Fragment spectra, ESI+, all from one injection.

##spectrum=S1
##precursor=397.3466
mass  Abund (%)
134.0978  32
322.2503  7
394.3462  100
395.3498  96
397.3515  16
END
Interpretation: Ion formula probably C28H45O+. This ion alone may not settle the call. Some main peaks are unassigned, so the spectrum may be mixed. Retention 626 s.

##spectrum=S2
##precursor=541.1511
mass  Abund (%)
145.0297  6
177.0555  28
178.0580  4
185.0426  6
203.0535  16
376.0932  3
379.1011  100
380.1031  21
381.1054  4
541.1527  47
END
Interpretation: [M+Na]+ of C22H30O14; a weak lead is COc1cc(C=CC(=O)OCC2OC(CO)(OC3OC(CO)C(O)C(O)C3O)C(O)C2O)ccc1O or something close to it. Class: Cinnamic acids and derivatives. Retention 199 s.
Possible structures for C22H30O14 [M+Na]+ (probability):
  Arillatose B, COc1cc(C=CC(=O)OCC2OC(OC3(CO)OC(CO)C(O)C3O)C(O)C(O)C2O)ccc1O (17%)
  COc1cc(C=CC(=O)OCC2OC(CO)(OC3OC(CO)C(O)C(O)C3O)C(O)C2O)ccc1O (6%)
  Sibiricose A5, COc1cc(C=CC(=O)OC2C(O)C(CO)OC2(CO)OC2OC(CO)C(O)C(O)C2O)ccc1O (5%)
  none of these (72%)

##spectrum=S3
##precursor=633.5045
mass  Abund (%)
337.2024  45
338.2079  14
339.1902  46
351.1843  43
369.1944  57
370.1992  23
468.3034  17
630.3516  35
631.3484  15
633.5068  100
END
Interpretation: Ion formula probably C37H70NaO6+. This scan alone may not settle the call. Retention 443 s.

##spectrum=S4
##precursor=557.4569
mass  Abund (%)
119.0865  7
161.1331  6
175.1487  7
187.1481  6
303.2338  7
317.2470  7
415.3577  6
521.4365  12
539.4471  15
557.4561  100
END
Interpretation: Neutral losses: H2O to 539.4471, 2 H2O to 521.4365. Ion formula probably C36H61O4+. Retention 425 s.

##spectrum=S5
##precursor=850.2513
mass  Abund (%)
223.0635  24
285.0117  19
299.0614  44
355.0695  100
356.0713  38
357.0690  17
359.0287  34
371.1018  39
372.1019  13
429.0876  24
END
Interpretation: Reads as siloxane background ion. Retention 656 s.

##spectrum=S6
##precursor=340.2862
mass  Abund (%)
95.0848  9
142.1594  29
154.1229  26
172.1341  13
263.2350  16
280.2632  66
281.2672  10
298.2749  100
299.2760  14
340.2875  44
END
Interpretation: Neutral losses: C2H2O to 298.2749. Ion C20H38NO3+, likely [M+H]+ of C20H37NO3; structure open. Class: Fatty Acyls. Retention 477 s.

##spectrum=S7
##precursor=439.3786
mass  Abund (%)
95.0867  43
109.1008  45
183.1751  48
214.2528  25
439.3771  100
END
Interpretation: Ion formula probably C27H51O4+. Class: Glycerolipids. Retention 531 s.

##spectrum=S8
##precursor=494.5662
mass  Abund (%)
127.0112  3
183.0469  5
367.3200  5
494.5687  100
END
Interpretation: Ion formula probably C34H72N+. Retention 526 s.

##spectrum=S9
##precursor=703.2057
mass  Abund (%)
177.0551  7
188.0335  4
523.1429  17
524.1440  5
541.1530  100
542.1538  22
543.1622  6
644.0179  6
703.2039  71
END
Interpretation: Neutral losses: C6H10O5 to 541.1530, C6H12O6 to 523.1429. [M+Na]+ of C28H40O19; a weak lead is COc1cc(C=CC(=O)OCC2OC(OC3(CO)OC(CO)C(O)C3O)C(O)C(O)C2OC2OC(CO)C(O)C(O)C2O)ccc1O or something close to it. Class: Organooxygen compounds. Retention 206 s.

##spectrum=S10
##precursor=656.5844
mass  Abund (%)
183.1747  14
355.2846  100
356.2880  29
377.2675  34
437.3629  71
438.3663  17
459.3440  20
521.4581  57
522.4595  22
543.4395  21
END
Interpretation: Ion C39H78NO6+, likely [M+NH4]+ of C39H74O6; structure open. Some main peaks are unassigned, so the spectrum may be mixed. Retention 614 s.

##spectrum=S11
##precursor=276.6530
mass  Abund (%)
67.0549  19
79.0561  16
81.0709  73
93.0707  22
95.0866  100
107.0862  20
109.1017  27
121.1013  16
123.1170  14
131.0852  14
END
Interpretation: Low-mass fragments fit 67.0549 C5H7+. Retention 423 s.

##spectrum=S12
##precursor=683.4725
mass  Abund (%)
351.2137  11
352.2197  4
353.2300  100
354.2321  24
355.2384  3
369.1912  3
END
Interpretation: Ion formula probably C36H68NaO10+. Retention 315 s.

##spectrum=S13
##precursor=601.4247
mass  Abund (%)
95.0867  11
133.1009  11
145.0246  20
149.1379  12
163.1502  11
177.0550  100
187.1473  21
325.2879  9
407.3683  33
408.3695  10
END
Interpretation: Low-mass fragments fit 133.1009 C10H13+. Retention 595 s.

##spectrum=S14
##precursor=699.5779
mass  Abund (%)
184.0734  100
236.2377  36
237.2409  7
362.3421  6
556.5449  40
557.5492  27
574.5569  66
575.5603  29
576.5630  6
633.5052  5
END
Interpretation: A weak lead: PE-Cer 38:1;O2, C40H81N2O6P, [M+H-H2O]+. Retention 503 s.

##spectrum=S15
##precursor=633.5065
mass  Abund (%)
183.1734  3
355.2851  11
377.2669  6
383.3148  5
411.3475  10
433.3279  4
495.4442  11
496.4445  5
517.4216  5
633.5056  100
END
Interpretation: Ion C37H70NaO6+, likely [M+Na]+ of C37H70O6; structure open. Retention 617 s.

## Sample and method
Source given for the study: food metagenome
Acquired on: maXis
Preparation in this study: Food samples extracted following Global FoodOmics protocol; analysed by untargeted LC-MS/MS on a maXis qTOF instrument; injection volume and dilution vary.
This injection: method: dilution 5x; material: brown rice uncooked
Study: GFOP - subsets - Qemistree
Tags: food, global foodomics
